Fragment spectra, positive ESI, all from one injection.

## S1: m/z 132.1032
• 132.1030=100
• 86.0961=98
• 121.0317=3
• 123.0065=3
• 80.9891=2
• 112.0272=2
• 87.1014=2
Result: C6H14NO2+; most likely C6H13NO2 as [M+H]+. No structure assigned. Class: Carboxylic acids and derivatives. Eluted at 8.6 min.
Annotated peaks: m/z 86.0961 C5H12N+ | m/z 132.1030 precursor
Structure candidates for C6H13NO2 [M+H]+, most likely first: 22% Leucine, CC(C)CC(N)C(=O)O | 78% none of these

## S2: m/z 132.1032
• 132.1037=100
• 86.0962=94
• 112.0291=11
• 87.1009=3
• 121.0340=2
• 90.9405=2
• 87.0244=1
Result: By mass alone: 86.0962 C5H12N+. Formula candidates: C6H14NO2+, score 0.22. Eluted at 8.8 min.

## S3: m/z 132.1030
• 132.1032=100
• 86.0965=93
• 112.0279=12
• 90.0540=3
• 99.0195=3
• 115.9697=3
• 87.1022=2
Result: [M+H]+ of C6H13NO2; a weak lead is Leucine, CC(C)CC(N)C(=O)O or something close to it. Class: Carboxylic acids and derivatives. Eluted at 8.8 min.
Annotated peaks: m/z 86.0965 C5H12N+ | m/z 132.1032 precursor
Structure candidates for C6H13NO2 [M+H]+, most likely first: 59% Leucine, CC(C)CC(N)C(=O)O | 9% Isoleucine, CCC(C)C(N)C(=O)O | 32% none of these

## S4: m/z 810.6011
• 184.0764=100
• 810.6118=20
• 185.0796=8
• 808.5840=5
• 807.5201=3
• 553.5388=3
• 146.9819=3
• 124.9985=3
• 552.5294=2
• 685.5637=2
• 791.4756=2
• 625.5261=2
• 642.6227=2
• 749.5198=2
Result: C46H85NO8P+; most likely C46H84NO8P as [M+H]+. No structure assigned. Class: Glycerophospholipids. Eluted at 9.0 min.
Annotated peaks: m/z 184.0764 C12H10NO+

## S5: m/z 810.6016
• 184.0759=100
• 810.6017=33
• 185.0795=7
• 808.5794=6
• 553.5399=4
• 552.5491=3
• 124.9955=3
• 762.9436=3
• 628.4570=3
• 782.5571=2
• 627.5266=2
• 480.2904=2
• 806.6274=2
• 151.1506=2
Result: C46H85NO8P+; most likely C46H84NO8P as [M+H]+. No structure assigned. Class: Glycerophospholipids. Eluted at 9.0 min.
Annotated peaks: m/z 184.0759 C12H10NO+ | m/z 810.6017 precursor

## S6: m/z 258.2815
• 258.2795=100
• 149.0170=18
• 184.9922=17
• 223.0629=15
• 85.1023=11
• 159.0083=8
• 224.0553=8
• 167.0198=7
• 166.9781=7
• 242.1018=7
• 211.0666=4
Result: Tentative composition C16H36NO+. This scan alone may not settle the call. Eluted at 9.1 min.

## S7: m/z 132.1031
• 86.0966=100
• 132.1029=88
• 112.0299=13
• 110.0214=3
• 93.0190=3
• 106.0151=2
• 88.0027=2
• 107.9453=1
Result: C6H14NO2+; most likely C6H13NO2 as [M+H]+. No structure assigned. Eluted at 9.1 min.
Annotated peaks: m/z 86.0966 C5H12N+ | m/z 132.1029 precursor
Structure candidates for C6H13NO2 [M+H]+, most likely first: 15% Isoleucine, CCC(C)C(N)C(=O)O | 4% Leucine, CC(C)CC(N)C(=O)O | 81% none of these

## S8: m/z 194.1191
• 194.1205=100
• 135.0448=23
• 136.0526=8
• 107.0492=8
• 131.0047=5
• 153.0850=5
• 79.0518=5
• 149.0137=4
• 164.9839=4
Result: Precursor loses C3H9N to 135.0448. Formula candidates: C11H16NO2+, score 0.29. Eluted at 9.1 min.

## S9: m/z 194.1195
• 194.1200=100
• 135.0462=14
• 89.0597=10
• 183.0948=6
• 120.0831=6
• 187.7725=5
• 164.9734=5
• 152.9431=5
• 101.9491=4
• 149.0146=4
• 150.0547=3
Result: Precursor loses C3H9N to 135.0462. By mass alone: 89.0597 C4H9O2+. Eluted at 9.1 min.

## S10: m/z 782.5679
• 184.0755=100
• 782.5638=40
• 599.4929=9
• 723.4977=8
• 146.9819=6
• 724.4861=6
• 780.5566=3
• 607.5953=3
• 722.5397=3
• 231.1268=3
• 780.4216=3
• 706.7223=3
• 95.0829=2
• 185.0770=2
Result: A weak lead: PC 36:4, C44H80NO8P, [M+H]+. Eluted at 9.3 min.
Annotated peaks: m/z 184.0755 C12H10NO+ | m/z 723.4977 C41H72O8P+ | m/z 724.4861 C40H71NO8P+ | m/z 782.5638 precursor

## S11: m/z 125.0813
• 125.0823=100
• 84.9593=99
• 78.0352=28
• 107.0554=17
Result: Composition C5H9N4+; not identified further. This scan alone may not settle the call. Eluted at 9.3 min.

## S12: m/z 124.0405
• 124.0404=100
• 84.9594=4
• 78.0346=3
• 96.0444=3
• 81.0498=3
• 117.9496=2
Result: Composition C6H6NO2+; not identified further. This scan alone may not settle the call. Eluted at 9.4 min.

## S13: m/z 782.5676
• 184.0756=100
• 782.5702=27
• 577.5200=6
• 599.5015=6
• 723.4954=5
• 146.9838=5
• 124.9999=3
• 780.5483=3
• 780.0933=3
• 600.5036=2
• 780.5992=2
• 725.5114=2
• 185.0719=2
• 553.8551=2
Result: A weak lead: PC 36:4, C44H80NO8P, [M+H]+. Eluted at 9.4 min.
Annotated peaks: m/z 146.9838 C4H4O4P+ | m/z 184.0756 C12H10NO+ | m/z 577.5200 C37H69O4+ | m/z 599.5015 C39H67O4+ | m/z 723.4954 C41H72O8P+ | m/z 782.5702 precursor

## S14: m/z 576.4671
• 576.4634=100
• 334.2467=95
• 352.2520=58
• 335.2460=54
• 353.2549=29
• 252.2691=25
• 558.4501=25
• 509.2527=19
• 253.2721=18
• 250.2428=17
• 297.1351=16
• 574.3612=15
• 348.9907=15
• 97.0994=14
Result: Tentative composition C32H66NO5S+. Eluted at 9.4 min.

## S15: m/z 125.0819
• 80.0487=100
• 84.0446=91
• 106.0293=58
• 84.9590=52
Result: C5H9N4+; most likely C5H8N4 as [M+H]+. No structure assigned. Eluted at 9.5 min.

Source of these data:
Acquired on: maXis
Study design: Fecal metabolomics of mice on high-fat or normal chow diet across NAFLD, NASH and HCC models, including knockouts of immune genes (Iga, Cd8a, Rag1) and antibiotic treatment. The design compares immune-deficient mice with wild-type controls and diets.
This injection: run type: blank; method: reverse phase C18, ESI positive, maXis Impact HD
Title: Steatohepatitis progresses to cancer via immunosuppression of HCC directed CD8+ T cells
